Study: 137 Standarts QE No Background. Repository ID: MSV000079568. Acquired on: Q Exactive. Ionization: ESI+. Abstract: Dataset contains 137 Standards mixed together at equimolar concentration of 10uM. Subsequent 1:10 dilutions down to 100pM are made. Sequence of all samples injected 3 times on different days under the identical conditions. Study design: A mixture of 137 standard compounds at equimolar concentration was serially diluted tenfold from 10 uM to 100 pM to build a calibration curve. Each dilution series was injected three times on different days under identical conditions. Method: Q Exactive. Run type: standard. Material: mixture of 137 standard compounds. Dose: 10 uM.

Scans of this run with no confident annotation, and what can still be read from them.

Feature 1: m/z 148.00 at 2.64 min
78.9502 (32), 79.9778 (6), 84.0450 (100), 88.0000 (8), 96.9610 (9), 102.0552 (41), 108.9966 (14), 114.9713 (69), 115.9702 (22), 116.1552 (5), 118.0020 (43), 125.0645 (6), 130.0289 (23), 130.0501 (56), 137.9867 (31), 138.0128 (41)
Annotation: Unknown.

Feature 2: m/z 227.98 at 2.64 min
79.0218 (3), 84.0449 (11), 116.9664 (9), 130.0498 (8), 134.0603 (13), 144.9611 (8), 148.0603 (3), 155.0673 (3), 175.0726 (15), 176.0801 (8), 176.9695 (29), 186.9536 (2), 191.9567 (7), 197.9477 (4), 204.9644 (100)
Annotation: Reads as inorganic or metal-containing ion. Estimated probability 0.80.

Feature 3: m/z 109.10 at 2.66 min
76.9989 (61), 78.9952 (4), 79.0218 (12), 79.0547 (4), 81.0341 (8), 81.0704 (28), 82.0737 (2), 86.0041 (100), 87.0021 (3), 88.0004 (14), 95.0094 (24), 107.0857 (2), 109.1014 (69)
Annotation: Small ions: 81.0704 C6H9+.

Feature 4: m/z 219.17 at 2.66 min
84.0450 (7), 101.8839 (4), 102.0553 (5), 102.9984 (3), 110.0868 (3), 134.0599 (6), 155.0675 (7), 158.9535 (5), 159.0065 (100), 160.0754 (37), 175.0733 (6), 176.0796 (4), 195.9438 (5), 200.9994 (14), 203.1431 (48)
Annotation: Small ions: 102.0553 C4H8NO2+.

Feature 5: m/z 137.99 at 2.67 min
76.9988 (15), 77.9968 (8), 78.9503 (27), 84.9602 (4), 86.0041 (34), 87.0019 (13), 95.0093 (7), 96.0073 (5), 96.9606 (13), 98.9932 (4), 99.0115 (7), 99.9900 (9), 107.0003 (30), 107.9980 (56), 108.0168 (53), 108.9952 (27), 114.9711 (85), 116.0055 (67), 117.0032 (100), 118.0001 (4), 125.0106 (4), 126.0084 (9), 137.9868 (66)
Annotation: Reads as inorganic or metal-containing ion. A better scan would help confirm this. Estimated probability 0.76.

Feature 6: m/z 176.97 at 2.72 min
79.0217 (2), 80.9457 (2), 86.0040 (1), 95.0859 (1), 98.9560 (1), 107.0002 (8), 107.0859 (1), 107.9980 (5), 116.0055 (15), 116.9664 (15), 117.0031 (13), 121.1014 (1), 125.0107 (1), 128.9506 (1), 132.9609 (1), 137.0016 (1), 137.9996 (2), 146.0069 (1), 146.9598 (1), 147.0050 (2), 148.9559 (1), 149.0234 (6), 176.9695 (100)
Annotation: Reads as inorganic or metal-containing ion. A better scan would help confirm this. Estimated probability 0.78.

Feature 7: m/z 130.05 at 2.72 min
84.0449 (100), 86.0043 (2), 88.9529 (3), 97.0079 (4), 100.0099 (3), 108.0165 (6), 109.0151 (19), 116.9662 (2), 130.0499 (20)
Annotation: Small ions: 84.0449 C4H6NO+.

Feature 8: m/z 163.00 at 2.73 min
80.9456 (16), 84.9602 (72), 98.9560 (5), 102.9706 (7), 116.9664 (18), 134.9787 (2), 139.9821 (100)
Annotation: Reads as inorganic or metal-containing ion. Estimated probability 0.80.

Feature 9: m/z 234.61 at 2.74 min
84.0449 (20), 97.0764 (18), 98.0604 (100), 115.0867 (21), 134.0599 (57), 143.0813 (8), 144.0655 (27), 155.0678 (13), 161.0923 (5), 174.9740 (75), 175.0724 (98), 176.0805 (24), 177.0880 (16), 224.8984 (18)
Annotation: No annotation.

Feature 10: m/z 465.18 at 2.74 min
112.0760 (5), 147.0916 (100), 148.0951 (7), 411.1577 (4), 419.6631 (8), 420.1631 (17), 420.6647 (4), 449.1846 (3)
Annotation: Small ions: 147.0916 C9H11N2+, 112.0760 C6H10NO+.

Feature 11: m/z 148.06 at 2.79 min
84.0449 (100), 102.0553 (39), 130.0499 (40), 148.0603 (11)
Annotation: Small ions: 130.0499 C5H8NO3+, 102.0553 C4H8NO2+, 84.0449 C4H6NO+.

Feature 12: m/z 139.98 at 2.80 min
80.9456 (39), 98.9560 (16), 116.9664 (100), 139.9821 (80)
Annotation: Reads as inorganic or metal-containing ion. Estimated probability 0.80.

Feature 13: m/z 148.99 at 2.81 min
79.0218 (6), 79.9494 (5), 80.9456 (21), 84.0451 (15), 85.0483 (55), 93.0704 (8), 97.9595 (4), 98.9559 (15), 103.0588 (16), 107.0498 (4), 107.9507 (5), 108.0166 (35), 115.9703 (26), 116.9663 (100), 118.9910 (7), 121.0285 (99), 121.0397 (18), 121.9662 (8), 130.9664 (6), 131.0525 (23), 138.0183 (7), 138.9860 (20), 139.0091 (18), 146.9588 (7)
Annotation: No annotation.

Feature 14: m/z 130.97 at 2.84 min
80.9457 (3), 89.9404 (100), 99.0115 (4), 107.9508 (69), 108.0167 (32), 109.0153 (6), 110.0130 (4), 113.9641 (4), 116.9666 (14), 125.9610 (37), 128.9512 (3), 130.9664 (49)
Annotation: Reads as inorganic or metal-containing ion. Estimated probability 0.80.

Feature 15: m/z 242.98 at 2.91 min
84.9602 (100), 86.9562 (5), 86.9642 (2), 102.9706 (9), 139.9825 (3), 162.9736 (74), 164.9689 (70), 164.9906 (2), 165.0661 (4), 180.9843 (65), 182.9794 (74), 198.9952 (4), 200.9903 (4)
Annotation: Reads as inorganic or metal-containing ion. Estimated probability 0.80.

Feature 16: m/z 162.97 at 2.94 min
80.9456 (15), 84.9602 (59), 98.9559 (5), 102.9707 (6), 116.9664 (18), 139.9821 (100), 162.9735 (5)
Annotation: Reads as inorganic or metal-containing ion. Estimated probability 0.80.

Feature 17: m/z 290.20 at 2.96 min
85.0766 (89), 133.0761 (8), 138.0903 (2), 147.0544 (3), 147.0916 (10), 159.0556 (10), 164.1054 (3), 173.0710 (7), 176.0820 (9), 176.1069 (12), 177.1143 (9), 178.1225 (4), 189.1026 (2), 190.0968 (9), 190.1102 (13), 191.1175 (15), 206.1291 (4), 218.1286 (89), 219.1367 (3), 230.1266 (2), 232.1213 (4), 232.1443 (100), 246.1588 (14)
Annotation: Small ions: 85.0766 C4H9N2+.

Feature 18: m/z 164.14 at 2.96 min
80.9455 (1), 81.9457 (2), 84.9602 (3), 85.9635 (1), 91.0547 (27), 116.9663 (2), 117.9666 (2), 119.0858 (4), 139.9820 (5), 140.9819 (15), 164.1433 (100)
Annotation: Not annotated.

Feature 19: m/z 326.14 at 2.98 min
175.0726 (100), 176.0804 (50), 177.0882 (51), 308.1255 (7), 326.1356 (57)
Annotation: No annotation.
